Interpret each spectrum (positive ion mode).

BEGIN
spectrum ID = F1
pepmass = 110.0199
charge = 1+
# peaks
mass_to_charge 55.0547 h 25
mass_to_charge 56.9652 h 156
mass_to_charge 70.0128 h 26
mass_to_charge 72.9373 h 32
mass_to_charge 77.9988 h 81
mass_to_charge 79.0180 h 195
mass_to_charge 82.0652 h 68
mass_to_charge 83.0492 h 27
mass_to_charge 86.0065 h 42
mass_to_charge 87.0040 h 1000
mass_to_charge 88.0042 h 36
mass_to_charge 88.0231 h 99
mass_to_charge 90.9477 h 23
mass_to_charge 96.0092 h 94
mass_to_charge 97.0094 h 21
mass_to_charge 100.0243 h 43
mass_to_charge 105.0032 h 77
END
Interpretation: Likely magnesium adduct ion: MgC2H4N3O+. This scan alone may not settle the call. It comes off at 40 s.

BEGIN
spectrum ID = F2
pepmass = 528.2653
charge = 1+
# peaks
mass_to_charge 70.0654 h 125 label C4H8N+
mass_to_charge 81.0336 h 115 label C5H5O+
mass_to_charge 86.0965 h 168 label C5H12N+
mass_to_charge 110.0713 h 312 label C5H8N3+
mass_to_charge 111.0439 h 138 label C6H7O2+
mass_to_charge 116.0705 h 76 label C5H10NO2+
mass_to_charge 126.0551 h 69 label C6H8NO2+
mass_to_charge 159.0764 h 106 label C6H11N2O3+
mass_to_charge 166.0615 h 98 label C7H8N3O2+
mass_to_charge 194.1174 h 133 label C11H16NO2+
mass_to_charge 221.1405 h 140 label C11H17N4O+
mass_to_charge 230.1387 h 442
mass_to_charge 234.1236 h 1000 label C12H16N3O2+
mass_to_charge 235.1190 h 223
mass_to_charge 248.1482 h 93 label C11H22NO5+
mass_to_charge 251.1503 h 209
mass_to_charge 253.1290 h 68
mass_to_charge 301.1651 h 140
mass_to_charge 313.1653 h 70 label C16H25O6+
mass_to_charge 329.1606 h 139 label C16H25O7+
mass_to_charge 331.1752 h 119
mass_to_charge 349.1873 h 140
mass_to_charge 359.1716 h 204 label C17H27O8+
mass_to_charge 366.2146 h 104 label C17H28N5O4+
mass_to_charge 377.1819 h 94
mass_to_charge 444.2238 h 134
mass_to_charge 474.2332 h 147 label C23H32N5O6+ loss of 3 H2O
mass_to_charge 492.2428 h 73 label C23H34N5O7+ loss of 2 H2O
END
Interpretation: C23H38N5O9+; most likely C23H37N5O9 as [M+H]+. No structure assigned. It comes off at 41 s.
Ranked candidates for C23H37N5O9 [M+H]+: CC(C)CC(NCC(=O)C(O)C(O)C(O)CO)C(=O)NC(Cc1cnc[nH]1)C(=O)N1CCCC1C(=O)O (in silico) (0.17); CCC(C)C(NCC(=O)C(O)C(O)C(O)CO)C(=O)NC(Cc1cnc[nH]1)C(=O)N1CCCC1C(=O)O (in silico) (0.03); not listed (0.80)

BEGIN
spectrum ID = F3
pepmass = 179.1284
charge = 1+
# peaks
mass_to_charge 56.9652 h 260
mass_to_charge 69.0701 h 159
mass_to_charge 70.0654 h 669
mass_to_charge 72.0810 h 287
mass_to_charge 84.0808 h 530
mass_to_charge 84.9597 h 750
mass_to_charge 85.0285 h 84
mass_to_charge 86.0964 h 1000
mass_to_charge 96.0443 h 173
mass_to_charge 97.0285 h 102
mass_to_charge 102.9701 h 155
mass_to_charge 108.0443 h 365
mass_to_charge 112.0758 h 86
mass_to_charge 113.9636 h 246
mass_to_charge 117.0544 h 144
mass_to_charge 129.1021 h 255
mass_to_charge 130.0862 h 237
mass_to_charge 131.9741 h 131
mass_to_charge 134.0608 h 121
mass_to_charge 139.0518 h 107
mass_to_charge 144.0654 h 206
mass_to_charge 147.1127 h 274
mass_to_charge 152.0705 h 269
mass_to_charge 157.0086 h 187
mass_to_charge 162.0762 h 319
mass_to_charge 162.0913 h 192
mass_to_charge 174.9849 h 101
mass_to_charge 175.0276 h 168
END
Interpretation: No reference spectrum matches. No formula scored well. Fragments with one fitting formula: 86.0964 C5H12N+, 84.0808 C5H10N+, 72.0810 C4H10N+, 70.0654 C4H8N+. Possible markers: 86.0964 (leucine or isoleucine immonium), 84.0808 (lysine or pipecolate immonium), 70.0654 (proline immonium). It comes off at 41 s.

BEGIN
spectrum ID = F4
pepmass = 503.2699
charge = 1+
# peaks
mass_to_charge 72.0810 h 91 label C4H10N+
mass_to_charge 86.0965 h 1000 label C5H12N+
mass_to_charge 96.0443 h 119 label C5H6NO+
mass_to_charge 126.0547 h 135 label C6H8NO2+
mass_to_charge 133.0607 h 327 label C4H9N2O3+
mass_to_charge 141.1022 h 160 label C7H13N2O+
mass_to_charge 164.1070 h 846 label C10H14NO+
mass_to_charge 178.1225 h 123 label C11H16NO+
mass_to_charge 194.1174 h 925 label C11H16NO2+
mass_to_charge 196.1330 h 241 label C11H18NO2+
mass_to_charge 199.1803 h 293 label C11H23N2O+
mass_to_charge 212.1281 h 516 label C11H18NO3+
mass_to_charge 227.1756 h 183 label C12H23N2O2+
mass_to_charge 230.1386 h 885 label C11H20NO4+
mass_to_charge 261.1960 h 117 label C16H25N2O+
mass_to_charge 277.1904 h 884 label C16H25N2O2+
mass_to_charge 289.1903 h 267 label C17H25N2O2+
mass_to_charge 305.1854 h 342 label C17H25N2O3+
mass_to_charge 307.2007 h 648 label C17H27N2O3+
mass_to_charge 317.1854 h 276
mass_to_charge 324.1554 h 142 label C15H22N3O5+
mass_to_charge 325.2123 h 191 label C17H29N2O4+
mass_to_charge 335.1959 h 301 label C18H27N2O4+
mass_to_charge 343.2217 h 142 label C17H31N2O5+
mass_to_charge 354.1659 h 105 label C16H24N3O6+
mass_to_charge 437.2391 h 256 label C21H33N4O6+ loss of CH6O3
mass_to_charge 449.2383 h 200 label C22H33N4O6+ loss of 3 H2O
mass_to_charge 467.2479 h 157 label C22H35N4O7+ loss of 2 H2O
END
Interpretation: Best ion formula, uncertain: C22H39N4O9+. This ion alone may not settle the call. It comes off at 43 s.

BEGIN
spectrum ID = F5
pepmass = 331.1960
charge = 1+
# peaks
mass_to_charge 70.0654 h 277 label C4H8N+
mass_to_charge 72.0810 h 611 label C4H10N+
mass_to_charge 84.0444 h 70 label C4H6NO+
mass_to_charge 84.0808 h 227 label C5H10N+
mass_to_charge 86.0965 h 1000 label C5H12N+
mass_to_charge 116.0706 h 129 label C5H10NO2+
mass_to_charge 127.0865 h 137 label C6H11N2O+
mass_to_charge 129.1022 h 233 label C6H13N2O+
mass_to_charge 132.1019 h 170 label C6H14NO2+
mass_to_charge 141.1021 h 129 label C7H13N2O+
mass_to_charge 152.0700 h 59 label C8H10NO2+
mass_to_charge 154.0976 h 76 label C7H12N3O+
mass_to_charge 155.0815 h 108 label C7H11N2O2+
mass_to_charge 157.1334 h 79 label C8H17N2O+
mass_to_charge 169.0970 h 169 label C8H13N2O2+
mass_to_charge 173.0920 h 63 label C7H13N2O3+
mass_to_charge 185.1647 h 210 label C10H21N2O+
mass_to_charge 186.1237 h 535 label C8H16N3O2+
mass_to_charge 187.1078 h 319 label C8H15N2O3+
mass_to_charge 197.1283 h 80 label C10H17N2O2+
mass_to_charge 211.1059 h 109
mass_to_charge 213.1602 h 86 label C11H21N2O2+
mass_to_charge 214.1187 h 114 label C9H16N3O3+
mass_to_charge 217.1184 h 117 label C9H17N2O4+
mass_to_charge 257.0808 h 61
mass_to_charge 263.0800 h 124
mass_to_charge 272.0863 h 75
mass_to_charge 313.1880 h 77 label C14H25N4O4+ loss of H2O
END
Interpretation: C14H27N4O5+; most likely C14H26N4O5 as [M+H]+. No structure assigned. It comes off at 44 s.
Ranked candidates for C14H26N4O5 [M+H]+: Gln-Ala-Ile, CCC(C)C(NC(=O)C(C)NC(=O)C(N)CCC(N)=O)C(=O)O (0.06); Gln-Ala-Leu, CC(C)CC(NC(=O)C(C)NC(=O)C(N)CCC(N)=O)C(=O)O (0.05); not listed (0.89)

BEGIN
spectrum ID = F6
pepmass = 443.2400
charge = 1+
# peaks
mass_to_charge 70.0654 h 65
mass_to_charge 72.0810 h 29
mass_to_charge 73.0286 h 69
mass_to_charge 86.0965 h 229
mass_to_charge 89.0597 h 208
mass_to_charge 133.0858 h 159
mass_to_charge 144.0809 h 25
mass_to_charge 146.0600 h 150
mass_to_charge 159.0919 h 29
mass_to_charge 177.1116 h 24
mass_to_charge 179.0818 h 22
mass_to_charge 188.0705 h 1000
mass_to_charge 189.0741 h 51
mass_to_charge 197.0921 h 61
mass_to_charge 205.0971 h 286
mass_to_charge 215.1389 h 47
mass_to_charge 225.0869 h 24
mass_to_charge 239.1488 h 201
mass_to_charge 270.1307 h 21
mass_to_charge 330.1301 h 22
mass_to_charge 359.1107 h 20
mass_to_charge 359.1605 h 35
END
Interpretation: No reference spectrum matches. No formula scored well. Fragments with one fitting formula: 89.0597 C4H9O2+, 86.0965 C5H12N+, 73.0286 C3H5O2+, 70.0654 C4H8N+. Possible markers: 89.0597 (polyethylene glycol unit), 86.0965 (leucine or isoleucine immonium). It comes off at 45 s.

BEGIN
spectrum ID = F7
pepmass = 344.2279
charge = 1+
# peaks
mass_to_charge 70.0654 h 435
mass_to_charge 72.0810 h 335
mass_to_charge 84.0808 h 129
mass_to_charge 85.0285 h 101 label C4H5O2+
mass_to_charge 86.0965 h 525
mass_to_charge 87.0441 h 119 label C4H7O2+
mass_to_charge 89.0597 h 1000 label C4H9O2+
mass_to_charge 116.0705 h 607
mass_to_charge 118.0862 h 169
mass_to_charge 129.1019 h 91
mass_to_charge 133.0858 h 551
mass_to_charge 136.0753 h 115
mass_to_charge 148.1121 h 91
mass_to_charge 177.1122 h 129 label C8H17O4+
mass_to_charge 182.1287 h 125
mass_to_charge 183.1129 h 235
mass_to_charge 200.1391 h 117
mass_to_charge 201.1232 h 172
mass_to_charge 210.1243 h 67
mass_to_charge 211.1079 h 101
mass_to_charge 228.1342 h 58
mass_to_charge 231.0974 h 118
mass_to_charge 232.9283 h 62
mass_to_charge 257.0823 h 61
mass_to_charge 263.0807 h 131
mass_to_charge 272.0863 h 76
mass_to_charge 299.0772 h 56
mass_to_charge 327.2014 h 306 label C14H31O8+ loss of NH3
END
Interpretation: Best ion formula, uncertain: C14H34NO8+. It comes off at 45 s.

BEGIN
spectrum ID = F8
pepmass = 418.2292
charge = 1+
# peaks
mass_to_charge 70.0654 h 234
mass_to_charge 72.0809 h 298
mass_to_charge 74.0601 h 114
mass_to_charge 76.0395 h 44
mass_to_charge 84.0809 h 128
mass_to_charge 86.0965 h 900
mass_to_charge 89.0597 h 674 label C4H9O2+
mass_to_charge 101.0709 h 87
mass_to_charge 110.0712 h 87
mass_to_charge 129.1021 h 83
mass_to_charge 133.0609 h 69
mass_to_charge 133.0858 h 447
mass_to_charge 144.1018 h 1000
mass_to_charge 145.1049 h 94
mass_to_charge 148.1114 h 75
mass_to_charge 162.0758 h 147 label C6H12NO4+
mass_to_charge 175.1220 h 77
mass_to_charge 177.1119 h 74 label C8H17O4+
mass_to_charge 187.1078 h 72
mass_to_charge 189.1235 h 44
mass_to_charge 198.0872 h 120
mass_to_charge 201.1235 h 76
mass_to_charge 215.1394 h 88
mass_to_charge 216.0984 h 88
mass_to_charge 239.1488 h 849 label C10H23O6+
mass_to_charge 243.0761 h 83
mass_to_charge 257.1860 h 207
mass_to_charge 258.1884 h 43
END
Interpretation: Best ion formula, uncertain: C16H36NO11+. This scan alone may not settle the call. It comes off at 46 s.

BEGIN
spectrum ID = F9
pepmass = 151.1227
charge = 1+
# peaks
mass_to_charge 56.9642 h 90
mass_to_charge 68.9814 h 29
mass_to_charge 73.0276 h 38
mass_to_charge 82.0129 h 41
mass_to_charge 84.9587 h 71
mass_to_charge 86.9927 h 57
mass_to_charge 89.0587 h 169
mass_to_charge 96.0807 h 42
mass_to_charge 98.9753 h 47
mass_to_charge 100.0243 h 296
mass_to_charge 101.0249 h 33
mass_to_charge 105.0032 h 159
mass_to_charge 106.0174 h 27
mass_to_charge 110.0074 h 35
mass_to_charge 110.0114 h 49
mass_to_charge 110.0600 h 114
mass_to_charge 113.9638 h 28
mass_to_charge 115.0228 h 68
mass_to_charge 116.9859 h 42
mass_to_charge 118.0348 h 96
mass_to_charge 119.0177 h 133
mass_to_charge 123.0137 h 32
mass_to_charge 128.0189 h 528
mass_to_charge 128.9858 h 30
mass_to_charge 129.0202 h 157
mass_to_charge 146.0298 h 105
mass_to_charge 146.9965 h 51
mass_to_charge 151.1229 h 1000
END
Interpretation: Best ion formula, uncertain: C9H15N2+. This scan alone may not settle the call. Some main peaks are unassigned, so the spectrum may be mixed. It comes off at 46 s.

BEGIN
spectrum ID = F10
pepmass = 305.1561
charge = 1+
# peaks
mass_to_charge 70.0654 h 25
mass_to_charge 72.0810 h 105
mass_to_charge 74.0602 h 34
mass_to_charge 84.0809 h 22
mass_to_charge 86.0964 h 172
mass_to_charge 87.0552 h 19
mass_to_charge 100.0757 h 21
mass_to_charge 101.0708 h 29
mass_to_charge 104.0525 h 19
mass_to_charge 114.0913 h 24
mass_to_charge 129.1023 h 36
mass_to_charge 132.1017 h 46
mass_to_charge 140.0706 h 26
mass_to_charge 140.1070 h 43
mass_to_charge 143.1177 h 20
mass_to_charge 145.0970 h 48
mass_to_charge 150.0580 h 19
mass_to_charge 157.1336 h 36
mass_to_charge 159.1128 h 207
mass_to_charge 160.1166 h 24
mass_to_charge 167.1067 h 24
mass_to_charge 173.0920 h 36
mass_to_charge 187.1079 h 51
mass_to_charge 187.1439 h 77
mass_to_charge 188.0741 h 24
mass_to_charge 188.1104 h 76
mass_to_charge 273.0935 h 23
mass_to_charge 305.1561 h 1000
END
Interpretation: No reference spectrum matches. Formula candidates: C10H21N6O5+ (score 0.13, explains 87%). Fragments with one fitting formula: 101.0708 C4H9N2O+, 87.0552 C3H7N2O+, 86.0964 C5H12N+, 84.0809 C5H10N+, 74.0602 C3H8NO+, 72.0810 C4H10N+, 70.0654 C4H8N+. Possible markers: 86.0964 (leucine or isoleucine immonium). It comes off at 46 s.

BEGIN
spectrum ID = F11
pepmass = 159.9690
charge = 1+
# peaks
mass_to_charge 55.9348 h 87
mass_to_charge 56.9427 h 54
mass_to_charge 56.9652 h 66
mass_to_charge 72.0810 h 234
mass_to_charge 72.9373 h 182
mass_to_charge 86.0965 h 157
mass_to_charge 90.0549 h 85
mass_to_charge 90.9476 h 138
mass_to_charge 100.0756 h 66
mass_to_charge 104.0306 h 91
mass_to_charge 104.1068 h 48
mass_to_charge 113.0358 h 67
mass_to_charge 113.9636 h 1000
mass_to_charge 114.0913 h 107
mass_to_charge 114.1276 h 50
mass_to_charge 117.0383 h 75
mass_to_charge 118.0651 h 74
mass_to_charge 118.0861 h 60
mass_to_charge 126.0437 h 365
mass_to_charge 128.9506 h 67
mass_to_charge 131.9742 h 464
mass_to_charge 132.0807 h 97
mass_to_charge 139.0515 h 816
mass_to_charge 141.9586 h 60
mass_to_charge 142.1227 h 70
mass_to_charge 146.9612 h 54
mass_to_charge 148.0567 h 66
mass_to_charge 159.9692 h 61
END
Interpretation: Likely iron adduct ion: FeC3H6NO3+. It comes off at 47 s.

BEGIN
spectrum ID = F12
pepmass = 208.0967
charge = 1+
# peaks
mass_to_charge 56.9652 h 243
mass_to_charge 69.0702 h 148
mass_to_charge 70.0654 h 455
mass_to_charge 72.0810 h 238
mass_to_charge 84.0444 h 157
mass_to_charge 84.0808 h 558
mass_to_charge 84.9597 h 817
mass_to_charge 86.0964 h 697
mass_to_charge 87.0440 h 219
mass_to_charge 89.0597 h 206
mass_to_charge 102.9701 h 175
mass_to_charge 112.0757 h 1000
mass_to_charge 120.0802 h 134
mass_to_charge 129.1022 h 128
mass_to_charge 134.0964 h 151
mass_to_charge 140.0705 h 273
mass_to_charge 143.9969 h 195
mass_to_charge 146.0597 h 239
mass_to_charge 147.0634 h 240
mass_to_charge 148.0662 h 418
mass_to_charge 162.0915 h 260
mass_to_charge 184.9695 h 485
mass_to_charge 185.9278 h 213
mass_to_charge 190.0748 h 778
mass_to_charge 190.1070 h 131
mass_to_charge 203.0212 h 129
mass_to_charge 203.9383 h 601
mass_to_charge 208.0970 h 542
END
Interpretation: Best ion formula, uncertain: C11H14NO3+. This scan alone may not settle the call. It comes off at 47 s.

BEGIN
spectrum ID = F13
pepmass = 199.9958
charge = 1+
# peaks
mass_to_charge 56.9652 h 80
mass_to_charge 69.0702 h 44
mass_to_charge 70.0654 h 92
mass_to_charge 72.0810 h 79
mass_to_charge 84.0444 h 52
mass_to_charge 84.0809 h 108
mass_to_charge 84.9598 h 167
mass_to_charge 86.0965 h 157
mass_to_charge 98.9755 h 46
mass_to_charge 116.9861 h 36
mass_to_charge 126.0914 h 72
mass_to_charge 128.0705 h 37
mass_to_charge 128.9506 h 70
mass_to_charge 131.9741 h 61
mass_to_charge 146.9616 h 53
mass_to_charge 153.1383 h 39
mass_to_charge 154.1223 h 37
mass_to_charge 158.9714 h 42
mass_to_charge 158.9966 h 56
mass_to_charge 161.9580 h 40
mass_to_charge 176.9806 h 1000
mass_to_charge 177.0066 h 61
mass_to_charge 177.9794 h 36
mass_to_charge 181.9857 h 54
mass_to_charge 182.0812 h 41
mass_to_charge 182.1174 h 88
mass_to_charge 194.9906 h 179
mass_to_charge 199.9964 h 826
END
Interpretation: Likely iron adduct ion: FeC2H9N4O2Na+. It comes off at 48 s.

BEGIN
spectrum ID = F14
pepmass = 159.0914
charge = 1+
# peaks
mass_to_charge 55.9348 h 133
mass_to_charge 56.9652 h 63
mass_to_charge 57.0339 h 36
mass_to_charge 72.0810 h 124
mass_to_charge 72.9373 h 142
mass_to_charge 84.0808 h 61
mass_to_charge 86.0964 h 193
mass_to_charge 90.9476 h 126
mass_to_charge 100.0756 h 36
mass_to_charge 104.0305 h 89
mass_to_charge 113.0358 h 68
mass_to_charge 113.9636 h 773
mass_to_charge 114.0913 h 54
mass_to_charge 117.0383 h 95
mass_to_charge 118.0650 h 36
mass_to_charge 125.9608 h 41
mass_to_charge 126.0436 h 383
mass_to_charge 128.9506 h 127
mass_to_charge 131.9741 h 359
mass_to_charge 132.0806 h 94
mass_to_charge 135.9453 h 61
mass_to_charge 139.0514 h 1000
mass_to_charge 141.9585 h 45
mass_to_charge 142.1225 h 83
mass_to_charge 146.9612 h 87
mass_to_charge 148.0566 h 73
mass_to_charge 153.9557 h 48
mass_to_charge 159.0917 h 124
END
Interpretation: Best ion formula, uncertain: C10H11N2+. This scan alone may not settle the call. Some main peaks are unassigned, so the spectrum may be mixed. It comes off at 48 s.

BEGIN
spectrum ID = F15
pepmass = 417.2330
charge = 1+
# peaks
mass_to_charge 69.0702 h 39
mass_to_charge 70.0654 h 155 label C4H8N+
mass_to_charge 72.0810 h 209 label C4H10N+
mass_to_charge 73.0287 h 74 label C3H5O2+
mass_to_charge 76.0394 h 45 label C2H6NO2+
mass_to_charge 84.0808 h 51 label C5H10N+
mass_to_charge 86.0964 h 361 label C5H12N+
mass_to_charge 89.0596 h 171 label C4H9O2+
mass_to_charge 98.0962 h 33
mass_to_charge 129.1022 h 40
mass_to_charge 133.0605 h 96 label C4H9N2O3+
mass_to_charge 133.0855 h 98
mass_to_charge 144.1018 h 1000 label C7H14NO2+
mass_to_charge 145.1051 h 34
mass_to_charge 148.1118 h 62 label C10H14N+
mass_to_charge 175.1233 h 97 label C11H15N2+
mass_to_charge 183.1131 h 35
mass_to_charge 185.1645 h 43 label C10H21N2O+
mass_to_charge 189.1228 h 43 label C8H17N2O3+
mass_to_charge 201.1232 h 40
mass_to_charge 203.1026 h 68 label C8H15N2O4+
mass_to_charge 229.1178 h 42 label C10H17N2O4+
mass_to_charge 239.1484 h 34
mass_to_charge 246.1447 h 46 label C10H20N3O4+
mass_to_charge 257.1857 h 257 label C13H25N2O3+
mass_to_charge 285.1798 h 45 label C14H25N2O4+
mass_to_charge 347.8559 h 38
mass_to_charge 375.8526 h 40
END
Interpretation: C18H33N4O7+; most likely C18H32N4O7 as [M+H]+. No structure assigned. This scan alone may not settle the call. It comes off at 48 s.
Ranked candidates for C18H32N4O7 [M+H]+: CC(C)C(N)C(=O)NC(C(=O)N1CCCC1C(=O)NC(C(=O)O)C(C)O)C(C)O (in silico) (0.11); not listed (0.89)

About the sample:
Sample origin: Homo sapiens
MS platform: Q Exactive
Study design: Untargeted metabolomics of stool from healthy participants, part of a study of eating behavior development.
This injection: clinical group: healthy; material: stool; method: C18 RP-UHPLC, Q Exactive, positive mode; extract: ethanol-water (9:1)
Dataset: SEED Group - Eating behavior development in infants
